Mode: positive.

{"spectrum": "S1", "pepmass": 526.4358, "charge_state": "1+", "peaks": {"57.0704": [14, "C4H9+"], "71.0858": [16, "C5H11+"], "73.0287": [6, "C3H5O2+"], "85.1013": [12, "C6H13+"], "87.0442": 4, "89.0598": 100, "90.0631": 3, "133.0859": 68, "134.0894": 3, "177.1121": 15, "227.1067": 3, "327.2010": [25, "C14H31O8+"], "328.2040": 4, "447.3471": 4}}
Interpretation: Tentatively CCCCCCCCCCCCCOCCOCCOCCOCCOCCOCCOCCO or a related isomer (C27H56O8, [M+NH4]+). Class: Organooxygen compounds. Confidence 0.69. RT = 332 s.
Structure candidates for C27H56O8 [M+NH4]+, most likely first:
CCCCCCCCCCCCCOCCOCCOCCOCCOCCOCCOCCO 0.69
CC(C)CCCCCCCCCCOCCOCCOCCOCCOCCOCCOCCO 0.04
other 0.27

{"spectrum": "S2", "pepmass": 332.3314, "charge_state": "1+", "peaks": {"57.0704": [7, "C4H9+"], "58.0656": [20, "C3H8N+"], "71.0858": [6, "C5H11+"], "85.1014": [3, "C6H13+"], "89.0598": 12, "91.0543": [51, "C7H7+"], "92.0576": 4, "133.0861": 2, "149.0599": 3, "149.0962": 29, "151.0966": 8, "240.2686": [24, "C16H34N+ (loss of C7H8)"], "241.2720": 5, "332.3308": [100, "precursor"]}}
Interpretation: [M]+ of C23H42N; probably Benzyl-dimethyl-tetradecylammonium, CCCCCCCCCCCCCC[N+](C)(C)Cc1ccccc1 or a near isomer. Class: Benzene and substituted derivatives. Confidence 0.76. RT = 332 s.
Structure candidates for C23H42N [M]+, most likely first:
Benzyl-dimethyl-tetradecylammonium, CCCCCCCCCCCCCC[N+](C)(C)Cc1ccccc1 0.76
other 0.24

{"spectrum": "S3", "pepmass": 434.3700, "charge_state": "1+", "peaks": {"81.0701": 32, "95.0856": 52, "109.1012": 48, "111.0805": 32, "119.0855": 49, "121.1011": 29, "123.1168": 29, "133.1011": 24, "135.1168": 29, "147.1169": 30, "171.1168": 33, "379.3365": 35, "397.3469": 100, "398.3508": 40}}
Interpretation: Tentative composition C28H49O3+. The selected precursor is its M+1 isotope peak. Confidence 0.54. RT = 332 s

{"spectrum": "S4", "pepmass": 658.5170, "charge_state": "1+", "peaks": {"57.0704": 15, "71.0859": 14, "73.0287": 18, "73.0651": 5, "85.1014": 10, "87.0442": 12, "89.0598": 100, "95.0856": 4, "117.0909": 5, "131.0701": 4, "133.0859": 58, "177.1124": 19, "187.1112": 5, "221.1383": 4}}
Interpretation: Low-mass fragments fit 89.0598 C4H9O2+, 87.0442 C4H7O2+, 85.1014 C6H13+, 73.0287 C3H5O2+, 71.0859 C5H11+, 57.0704 C4H9+. RT = 333 s

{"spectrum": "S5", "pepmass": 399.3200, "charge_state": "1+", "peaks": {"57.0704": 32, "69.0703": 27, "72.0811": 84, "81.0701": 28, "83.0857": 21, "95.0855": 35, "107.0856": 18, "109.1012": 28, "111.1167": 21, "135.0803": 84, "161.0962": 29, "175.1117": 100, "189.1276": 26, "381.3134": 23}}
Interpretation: Candidate ion formulas, none certain: C22H43N2O4+, score 0.83. Top candidate: [M+H]+ of C22H42N2O4. Assuming C22H43N2O4+: main product ions: 381.3134 C22H41N2O3+, 189.1276 C13H17O+, 175.1117 C12H15O+, 161.0962 C11H13O+, 135.0803 C9H11O+, 111.1167 C8H15+, 109.1012 C8H13+, 107.0856 C8H11+, 95.0855 C7H11+, 83.0857 C6H11+, 81.0701 C6H9+, 72.0811 C4H10N+, 69.0703 C5H9+, 57.0704 C4H9+. RT = 333 s

{"spectrum": "S6", "pepmass": 315.1951, "charge_state": "1+", "peaks": {"76.0759": 12, "81.0701": [10, "C6H9+"], "87.0441": [13, "C4H7O2+"], "95.0855": [9, "C7H11+"], "109.1012": [7, "C8H13+"], "147.0806": [8, "C10H11O+"], "149.0597": [18, "C9H9O2+"], "187.1118": [100, "C13H15O+"], "188.1153": 12, "199.1121": [9, "C14H15O+"], "213.1265": [7, "C15H17O+"], "227.1427": [8, "C16H19O+ (loss of C4H8O2)"], "269.1898": [16, "C19H25O+ (loss of CH2O2)"], "315.1956": [62, "precursor"]}}
Interpretation: Tentatively CC(C)c1ccc2c(c1)C(=O)CC1C(C)(C(=O)O)CCCC21C (C20H26O3, [M+H]+). Class: Prenol lipids. Confidence 0.64. RT = 333 s.
Structure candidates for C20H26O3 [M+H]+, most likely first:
CC(C)c1ccc2c(c1)C(=O)CC1C(C)(C(=O)O)CCCC21C 0.64
CC(C)c1ccc2c(c1)CC(=O)C1C(C)(C(=O)O)CCCC21C 0.05
CC(C)c1ccc2c(c1)C(=O)CC1(C)C(C(=O)O)CCCC21C 0.04
CC(C)c1ccc2c(c1)C(=O)CC1C(C)(OC=O)CCCC21C 0.03
other 0.24

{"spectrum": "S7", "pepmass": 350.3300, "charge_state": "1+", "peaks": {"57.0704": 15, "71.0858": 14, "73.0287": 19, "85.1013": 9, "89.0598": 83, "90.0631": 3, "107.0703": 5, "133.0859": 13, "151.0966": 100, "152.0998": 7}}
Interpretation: Low-mass fragments fit 89.0598 C4H9O2+, 85.1013 C6H13+, 73.0287 C3H5O2+, 71.0858 C5H11+, 57.0704 C4H9+. RT = 333 s

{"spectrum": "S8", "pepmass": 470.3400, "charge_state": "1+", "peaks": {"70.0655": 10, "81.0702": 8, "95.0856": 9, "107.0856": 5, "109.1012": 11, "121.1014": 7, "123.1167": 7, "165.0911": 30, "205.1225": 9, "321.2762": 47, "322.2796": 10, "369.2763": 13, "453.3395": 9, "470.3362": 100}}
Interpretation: Low-mass fragments fit 123.1167 C9H15+, 121.1014 C9H13+, 109.1012 C8H13+, 107.0856 C8H11+, 95.0856 C7H11+, 81.0702 C6H9+, 70.0655 C4H8N+. RT = 333 s

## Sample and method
Source: Rattus norvegicus
Acquired on: Q Exactive
Study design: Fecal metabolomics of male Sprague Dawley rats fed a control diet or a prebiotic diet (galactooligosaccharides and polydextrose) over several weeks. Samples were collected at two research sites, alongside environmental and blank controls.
Run details: material: feces
Project: ONR RatStudy
Repository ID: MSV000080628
